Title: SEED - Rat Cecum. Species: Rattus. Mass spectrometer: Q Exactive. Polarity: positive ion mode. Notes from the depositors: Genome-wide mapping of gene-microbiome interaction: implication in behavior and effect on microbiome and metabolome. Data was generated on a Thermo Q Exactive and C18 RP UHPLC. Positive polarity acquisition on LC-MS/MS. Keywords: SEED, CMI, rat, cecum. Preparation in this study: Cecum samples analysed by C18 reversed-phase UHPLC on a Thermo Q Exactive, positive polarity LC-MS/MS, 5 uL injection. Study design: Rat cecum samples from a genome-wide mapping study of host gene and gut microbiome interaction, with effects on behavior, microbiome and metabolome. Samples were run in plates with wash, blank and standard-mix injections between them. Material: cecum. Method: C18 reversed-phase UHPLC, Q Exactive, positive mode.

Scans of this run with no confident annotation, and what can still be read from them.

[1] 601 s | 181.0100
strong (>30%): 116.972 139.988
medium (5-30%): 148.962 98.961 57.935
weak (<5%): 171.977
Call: Likely inorganic or metal-containing ion. (p = 0.80)

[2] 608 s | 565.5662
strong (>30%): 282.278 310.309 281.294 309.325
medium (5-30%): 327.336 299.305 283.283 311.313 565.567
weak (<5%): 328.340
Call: [M+H]+ of C36H72N2O2; probably N-[2-(hexadecanoylamino)ethyl]octadecanamide, CCCCCCCCCCCCCCCCCC(=O)NCCNC(=O)CCCCCCCCCCCCCCC or a near isomer. Class: Fatty Acyls. (p = 0.73).
Possible structures for C36H72N2O2 [M+H]+ (probability): N-[2-(hexadecanoylamino)ethyl]octadecanamide, CCCCCCCCCCCCCCCCCC(=O)NCCNC(=O)CCCCCCCCCCCCCCC 73%; none of these 27%
Annotated peaks: 565.567: C36H73N2O2+ precursor; 327.336: C20H43N2O+; 310.309: C20H40NO+; 309.325: C20H41N2+; 299.305: C18H39N2O+; 282.278: C18H36NO+; 281.294: C18H37N2+

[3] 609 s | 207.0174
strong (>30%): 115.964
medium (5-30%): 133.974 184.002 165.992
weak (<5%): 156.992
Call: Likely inorganic or metal-containing ion. (p = 0.80)

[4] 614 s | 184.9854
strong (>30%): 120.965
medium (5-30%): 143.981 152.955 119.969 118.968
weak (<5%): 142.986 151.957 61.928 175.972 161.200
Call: Likely inorganic or metal-containing ion. (p = 0.80)

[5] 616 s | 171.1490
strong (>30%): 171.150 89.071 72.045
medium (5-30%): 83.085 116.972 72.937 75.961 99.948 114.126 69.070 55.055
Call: Tentatively 3-Cyclohexyl-1,1-dimethylurea, CN(C)C(=O)NC1CCCCC1 (C9H18N2O, [M+H]+). (p = 0.57).
Possible structures for C9H18N2O [M+H]+ (probability): 3-Cyclohexyl-1,1-dimethylurea, CN(C)C(=O)NC1CCCCC1 57%; none of these 43%
Annotated peaks: 171.150: C9H19N2O+ precursor; 89.071: C3H9N2O+ (C6H10 lost); 83.085: C6H11+ (C3H8N2O lost); 72.045: C3H6NO+ (C6H13N lost); 69.070: C5H9+; 55.055: C4H7+

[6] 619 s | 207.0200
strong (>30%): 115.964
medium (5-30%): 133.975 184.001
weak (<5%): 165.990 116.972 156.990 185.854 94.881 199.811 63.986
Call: Likely inorganic or metal-containing ion. This scan alone may not settle the call. (p = 0.78)

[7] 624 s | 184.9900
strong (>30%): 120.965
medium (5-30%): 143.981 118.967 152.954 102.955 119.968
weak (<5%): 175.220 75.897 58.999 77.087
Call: Likely inorganic or metal-containing ion. (p = 0.80)

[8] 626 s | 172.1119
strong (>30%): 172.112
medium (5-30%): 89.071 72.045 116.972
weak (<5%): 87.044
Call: Ion formula probably C12H14N+. This scan alone may not settle the call.

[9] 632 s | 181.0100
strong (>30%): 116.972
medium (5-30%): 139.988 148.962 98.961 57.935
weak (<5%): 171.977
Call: Likely inorganic or metal-containing ion. (p = 0.80)

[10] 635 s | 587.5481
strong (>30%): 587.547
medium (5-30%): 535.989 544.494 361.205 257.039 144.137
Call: Ion formula C36H72N2NaO2+; adduct and structure open. This ion alone may not settle the call.

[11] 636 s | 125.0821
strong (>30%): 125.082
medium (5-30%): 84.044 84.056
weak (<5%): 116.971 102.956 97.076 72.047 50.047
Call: Ion formula probably C5H9N4+.

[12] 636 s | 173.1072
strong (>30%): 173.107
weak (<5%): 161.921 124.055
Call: Ion formula C11H13N2+; adduct and structure open. This scan alone may not settle the call.

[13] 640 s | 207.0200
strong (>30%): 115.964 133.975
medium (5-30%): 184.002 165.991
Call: Likely inorganic or metal-containing ion. This scan alone may not settle the call. (p = 0.78)

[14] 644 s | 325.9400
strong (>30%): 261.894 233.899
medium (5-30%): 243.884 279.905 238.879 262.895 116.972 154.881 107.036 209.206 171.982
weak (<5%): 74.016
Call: Likely inorganic or metal-containing ion. (p = 0.80)

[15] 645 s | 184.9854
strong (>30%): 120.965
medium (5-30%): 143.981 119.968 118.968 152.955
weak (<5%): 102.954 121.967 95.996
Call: Likely inorganic or metal-containing ion. (p = 0.80)

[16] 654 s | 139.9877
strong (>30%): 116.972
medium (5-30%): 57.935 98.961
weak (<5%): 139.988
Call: Likely inorganic or metal-containing ion. (p = 0.80)
